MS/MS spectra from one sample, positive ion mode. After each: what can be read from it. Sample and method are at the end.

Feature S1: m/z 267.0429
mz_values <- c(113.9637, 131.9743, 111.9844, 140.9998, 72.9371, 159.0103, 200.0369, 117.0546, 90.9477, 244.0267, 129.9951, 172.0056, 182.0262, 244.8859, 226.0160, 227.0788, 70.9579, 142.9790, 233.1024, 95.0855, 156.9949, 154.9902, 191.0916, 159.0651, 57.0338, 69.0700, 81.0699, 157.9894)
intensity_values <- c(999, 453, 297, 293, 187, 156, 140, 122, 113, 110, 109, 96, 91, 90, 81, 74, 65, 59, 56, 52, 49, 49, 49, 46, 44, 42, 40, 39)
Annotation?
Reads as iron adduct ion (FeC10H15N2O3+). Estimated probability 0.91. RT = 1.4 min

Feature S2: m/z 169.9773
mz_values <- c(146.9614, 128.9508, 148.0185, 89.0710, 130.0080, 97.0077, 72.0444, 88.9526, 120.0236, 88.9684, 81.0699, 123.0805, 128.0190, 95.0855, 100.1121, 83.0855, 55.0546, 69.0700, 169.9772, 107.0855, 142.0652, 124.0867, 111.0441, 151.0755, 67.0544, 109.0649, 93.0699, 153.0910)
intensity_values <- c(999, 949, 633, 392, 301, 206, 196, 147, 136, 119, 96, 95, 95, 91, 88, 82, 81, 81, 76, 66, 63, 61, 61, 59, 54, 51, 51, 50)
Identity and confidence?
Likely inorganic or metal-containing ion. This scan alone may not settle the call. Estimated probability 0.78. RT = 1.4 min

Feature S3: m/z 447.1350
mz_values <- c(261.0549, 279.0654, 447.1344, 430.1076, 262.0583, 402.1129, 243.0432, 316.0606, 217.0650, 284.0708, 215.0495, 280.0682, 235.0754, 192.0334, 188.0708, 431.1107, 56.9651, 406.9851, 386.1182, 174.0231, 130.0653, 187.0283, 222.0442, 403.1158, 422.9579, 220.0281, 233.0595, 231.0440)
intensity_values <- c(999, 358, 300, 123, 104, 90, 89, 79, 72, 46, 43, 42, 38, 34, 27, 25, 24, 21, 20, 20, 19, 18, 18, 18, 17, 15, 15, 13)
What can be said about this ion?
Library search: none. Ranked ion formulas (unconfirmed): C25H20FN2O5+ (score 0.39, explains 92%). Losses from the precursor: NH3 to 430.1076. RT = 1.3 min

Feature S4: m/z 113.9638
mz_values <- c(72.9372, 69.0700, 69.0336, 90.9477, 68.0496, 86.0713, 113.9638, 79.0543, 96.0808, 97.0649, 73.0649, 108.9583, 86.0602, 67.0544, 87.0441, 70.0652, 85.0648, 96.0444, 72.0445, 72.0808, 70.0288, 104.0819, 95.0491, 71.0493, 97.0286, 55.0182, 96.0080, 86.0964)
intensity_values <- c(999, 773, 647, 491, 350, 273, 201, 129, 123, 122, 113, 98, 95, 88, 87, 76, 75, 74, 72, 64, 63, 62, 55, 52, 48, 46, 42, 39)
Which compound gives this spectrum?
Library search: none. No confident formula. RT = 1.3 min

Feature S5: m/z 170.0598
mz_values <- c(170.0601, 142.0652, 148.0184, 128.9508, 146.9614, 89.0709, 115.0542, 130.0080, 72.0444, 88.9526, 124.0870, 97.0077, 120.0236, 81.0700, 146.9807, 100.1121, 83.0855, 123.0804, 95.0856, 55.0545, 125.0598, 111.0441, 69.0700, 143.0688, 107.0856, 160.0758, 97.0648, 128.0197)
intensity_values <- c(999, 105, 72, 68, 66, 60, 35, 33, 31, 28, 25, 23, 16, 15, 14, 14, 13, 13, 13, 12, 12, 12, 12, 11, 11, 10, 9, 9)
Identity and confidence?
Best ion formula, uncertain: C11H8NO+. May be an in-source fragment. RT = 1.3 min

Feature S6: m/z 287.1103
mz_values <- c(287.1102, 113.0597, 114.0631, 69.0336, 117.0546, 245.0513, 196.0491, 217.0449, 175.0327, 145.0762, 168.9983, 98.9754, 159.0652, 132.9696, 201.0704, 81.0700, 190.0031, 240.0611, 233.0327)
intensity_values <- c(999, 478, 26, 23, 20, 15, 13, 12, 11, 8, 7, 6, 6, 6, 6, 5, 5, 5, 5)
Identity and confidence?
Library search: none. Ranked ion formulas (unconfirmed): C17H19O2S+ (score 0.48, explains 45%); C11H20NaO7+ (score 0.28, explains 56%). Low-mass fragments fit 113.0597 C6H9O2+. RT = 1.5 min

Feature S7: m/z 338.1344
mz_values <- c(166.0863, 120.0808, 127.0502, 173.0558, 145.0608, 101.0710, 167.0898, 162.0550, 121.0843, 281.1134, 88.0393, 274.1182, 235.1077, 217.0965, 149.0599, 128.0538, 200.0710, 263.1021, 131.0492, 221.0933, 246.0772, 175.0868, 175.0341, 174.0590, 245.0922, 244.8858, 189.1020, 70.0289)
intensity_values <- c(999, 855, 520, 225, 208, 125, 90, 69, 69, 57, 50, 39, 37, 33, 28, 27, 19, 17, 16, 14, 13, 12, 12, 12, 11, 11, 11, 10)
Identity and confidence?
Tentatively Gly-Asp-Phe, NCC(=O)NC(CC(=O)O)C(=O)NC(Cc1ccccc1)C(=O)O or a related isomer (C15H19N3O6, [M+H]+). Estimated probability 0.67. RT = 1.4 min.
Chance of each structure for C15H19N3O6 [M+H]+: Gly-Asp-Phe, NCC(=O)NC(CC(=O)O)C(=O)NC(Cc1ccccc1)C(=O)O (0.67); something else (0.33)

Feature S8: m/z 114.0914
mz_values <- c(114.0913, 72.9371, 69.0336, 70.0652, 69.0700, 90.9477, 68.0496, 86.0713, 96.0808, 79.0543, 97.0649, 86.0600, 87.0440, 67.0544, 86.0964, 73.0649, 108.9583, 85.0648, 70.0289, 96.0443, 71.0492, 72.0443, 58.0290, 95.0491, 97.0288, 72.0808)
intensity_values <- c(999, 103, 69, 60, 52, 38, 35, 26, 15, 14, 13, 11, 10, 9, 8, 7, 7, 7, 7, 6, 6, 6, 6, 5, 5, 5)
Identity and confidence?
C6H12NO+; most likely C6H11NO as [M+H]+. No structure assigned. Estimated probability 0.70. RT = 1.4 min.
Chance of each structure: Caprolactam, OC1=NCCCCC1 as [M+H]+ (0.19); Aminocaproic acid, NCCCCCC(=O)O as [M+H-H2O]+ (0.15); something else (0.66)

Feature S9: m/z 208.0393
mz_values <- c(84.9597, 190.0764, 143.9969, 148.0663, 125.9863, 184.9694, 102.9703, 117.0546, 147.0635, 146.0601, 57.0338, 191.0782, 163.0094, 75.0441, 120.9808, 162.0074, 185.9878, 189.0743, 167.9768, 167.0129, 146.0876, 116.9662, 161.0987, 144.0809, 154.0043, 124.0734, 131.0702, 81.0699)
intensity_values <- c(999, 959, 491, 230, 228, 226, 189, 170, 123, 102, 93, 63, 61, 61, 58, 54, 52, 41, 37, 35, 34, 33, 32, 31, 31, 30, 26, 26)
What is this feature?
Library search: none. No confident formula. Low-mass fragments fit 117.0546 C5H9O3+, 75.0441 C3H7O2+, 57.0338 C3H5O+. RT = 1.4 min

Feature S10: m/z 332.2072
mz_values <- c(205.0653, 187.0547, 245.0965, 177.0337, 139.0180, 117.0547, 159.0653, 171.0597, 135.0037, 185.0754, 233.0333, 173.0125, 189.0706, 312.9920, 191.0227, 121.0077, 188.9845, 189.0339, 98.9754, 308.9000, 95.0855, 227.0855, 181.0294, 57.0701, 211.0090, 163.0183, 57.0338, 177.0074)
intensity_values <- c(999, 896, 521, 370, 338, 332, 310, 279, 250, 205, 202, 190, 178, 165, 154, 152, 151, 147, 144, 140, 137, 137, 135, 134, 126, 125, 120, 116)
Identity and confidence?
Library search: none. No confident formula. Low-mass fragments fit 159.0653 C7H11O4+, 117.0547 C5H9O3+, 95.0855 C7H11+. RT = 1.5 min

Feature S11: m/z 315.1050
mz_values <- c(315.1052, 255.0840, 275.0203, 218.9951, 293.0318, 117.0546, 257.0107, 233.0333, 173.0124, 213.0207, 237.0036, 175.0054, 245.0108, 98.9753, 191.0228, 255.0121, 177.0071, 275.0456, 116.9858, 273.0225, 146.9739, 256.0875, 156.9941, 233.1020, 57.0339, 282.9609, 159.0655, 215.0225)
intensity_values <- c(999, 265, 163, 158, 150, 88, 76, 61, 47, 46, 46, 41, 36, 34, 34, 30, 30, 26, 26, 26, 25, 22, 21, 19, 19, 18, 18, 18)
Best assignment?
Reads as calcium adduct ion (CaC12H23N2O3S+). Estimated probability 0.57. RT = 1.5 min

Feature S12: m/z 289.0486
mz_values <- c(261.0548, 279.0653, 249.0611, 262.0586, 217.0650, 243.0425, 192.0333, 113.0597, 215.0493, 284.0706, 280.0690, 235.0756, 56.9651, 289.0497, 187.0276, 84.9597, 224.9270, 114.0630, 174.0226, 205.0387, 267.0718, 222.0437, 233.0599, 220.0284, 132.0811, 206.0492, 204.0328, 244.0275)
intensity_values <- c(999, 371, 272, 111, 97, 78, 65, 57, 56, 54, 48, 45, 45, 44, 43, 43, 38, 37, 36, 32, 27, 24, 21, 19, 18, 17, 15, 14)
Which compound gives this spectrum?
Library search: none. No confident formula. Losses from the precursor: CO to 261.0548. Low-mass fragments fit 113.0597 C6H9O2+. RT = 1.3 min

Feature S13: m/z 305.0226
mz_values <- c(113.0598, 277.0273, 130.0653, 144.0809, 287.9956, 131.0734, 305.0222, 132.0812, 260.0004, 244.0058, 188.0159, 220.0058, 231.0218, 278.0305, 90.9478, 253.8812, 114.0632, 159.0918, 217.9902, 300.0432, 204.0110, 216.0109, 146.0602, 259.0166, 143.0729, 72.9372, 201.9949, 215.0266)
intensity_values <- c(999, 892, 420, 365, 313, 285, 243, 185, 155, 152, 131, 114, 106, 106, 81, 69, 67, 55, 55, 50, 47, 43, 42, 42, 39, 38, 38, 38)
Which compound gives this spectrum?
Reads as iron adduct ion (FeC12H13N2O4+). Estimated probability 0.62. RT = 1.3 min

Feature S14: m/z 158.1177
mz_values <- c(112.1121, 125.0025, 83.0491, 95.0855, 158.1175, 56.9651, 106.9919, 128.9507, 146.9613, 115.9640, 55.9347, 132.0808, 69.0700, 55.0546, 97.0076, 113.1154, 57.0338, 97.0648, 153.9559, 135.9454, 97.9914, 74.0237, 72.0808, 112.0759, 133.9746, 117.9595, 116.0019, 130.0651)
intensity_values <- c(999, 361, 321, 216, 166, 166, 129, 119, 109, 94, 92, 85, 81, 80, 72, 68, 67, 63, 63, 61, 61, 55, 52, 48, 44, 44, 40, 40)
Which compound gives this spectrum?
C8H16NO2+; most likely C8H15NO2 as [M+H]+. No structure assigned. Estimated probability 0.87. RT = 1.4 min.
Chance of each structure for C8H15NO2 [M+H]+: 2-aminooct-5-enoic acid, CCC=CCCC(N)C(=O)O (0.49); something else (0.51)

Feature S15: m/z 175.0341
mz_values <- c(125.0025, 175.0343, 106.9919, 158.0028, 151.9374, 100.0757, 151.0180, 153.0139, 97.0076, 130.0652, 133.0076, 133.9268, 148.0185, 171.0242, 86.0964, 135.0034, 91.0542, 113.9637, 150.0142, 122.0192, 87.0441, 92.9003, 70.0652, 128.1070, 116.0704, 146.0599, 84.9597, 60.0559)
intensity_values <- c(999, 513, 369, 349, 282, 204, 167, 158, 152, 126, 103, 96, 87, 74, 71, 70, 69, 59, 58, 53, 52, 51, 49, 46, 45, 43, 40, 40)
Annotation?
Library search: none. No confident formula. RT = 1.4 min

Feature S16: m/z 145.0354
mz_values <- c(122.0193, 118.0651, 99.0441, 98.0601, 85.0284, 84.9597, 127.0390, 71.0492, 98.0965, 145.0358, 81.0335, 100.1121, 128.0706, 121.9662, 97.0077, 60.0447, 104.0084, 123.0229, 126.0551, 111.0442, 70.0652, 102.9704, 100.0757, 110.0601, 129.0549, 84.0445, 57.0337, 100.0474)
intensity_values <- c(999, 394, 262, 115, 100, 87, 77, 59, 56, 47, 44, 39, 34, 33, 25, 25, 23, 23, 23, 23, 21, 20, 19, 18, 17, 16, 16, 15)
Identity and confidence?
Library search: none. No confident formula. Low-mass fragments fit 99.0441 C5H7O2+, 85.0284 C4H5O2+, 71.0492 C4H7O+. RT = 1.3 min

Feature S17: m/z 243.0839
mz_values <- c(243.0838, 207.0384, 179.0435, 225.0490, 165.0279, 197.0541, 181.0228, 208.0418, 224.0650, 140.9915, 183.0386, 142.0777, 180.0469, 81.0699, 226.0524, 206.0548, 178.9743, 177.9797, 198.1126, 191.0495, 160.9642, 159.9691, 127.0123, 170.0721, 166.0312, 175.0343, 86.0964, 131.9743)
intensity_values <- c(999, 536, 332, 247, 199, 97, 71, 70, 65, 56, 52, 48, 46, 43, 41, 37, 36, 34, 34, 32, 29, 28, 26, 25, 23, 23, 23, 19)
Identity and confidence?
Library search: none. No confident formula. Low-mass fragments fit 81.0699 C6H9+. RT = 1.5 min

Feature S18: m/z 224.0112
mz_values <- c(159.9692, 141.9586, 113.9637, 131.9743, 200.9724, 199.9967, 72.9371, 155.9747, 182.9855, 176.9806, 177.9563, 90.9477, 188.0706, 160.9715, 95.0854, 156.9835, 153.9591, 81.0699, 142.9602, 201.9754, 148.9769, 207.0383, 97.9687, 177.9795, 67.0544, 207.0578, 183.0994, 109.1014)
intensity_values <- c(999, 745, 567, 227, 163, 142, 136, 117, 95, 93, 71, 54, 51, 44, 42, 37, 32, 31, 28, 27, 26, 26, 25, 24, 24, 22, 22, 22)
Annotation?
Likely inorganic or metal-containing ion. Estimated probability 0.80. RT = 1.4 min

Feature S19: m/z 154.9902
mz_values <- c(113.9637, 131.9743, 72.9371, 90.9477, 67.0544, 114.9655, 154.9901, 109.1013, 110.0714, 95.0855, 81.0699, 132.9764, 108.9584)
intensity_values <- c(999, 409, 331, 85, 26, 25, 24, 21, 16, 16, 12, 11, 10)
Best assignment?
Likely inorganic or metal-containing ion. Estimated probability 0.80. RT = 1.4 min

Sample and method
Organism: Baboon
Instrument: Q Exactive
Study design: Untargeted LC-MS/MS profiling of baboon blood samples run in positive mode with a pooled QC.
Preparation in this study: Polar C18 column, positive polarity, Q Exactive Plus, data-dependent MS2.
Run details: material: blood; method: Polar C18, positive polarity, Q Exactive Plus, ddMS2
Project: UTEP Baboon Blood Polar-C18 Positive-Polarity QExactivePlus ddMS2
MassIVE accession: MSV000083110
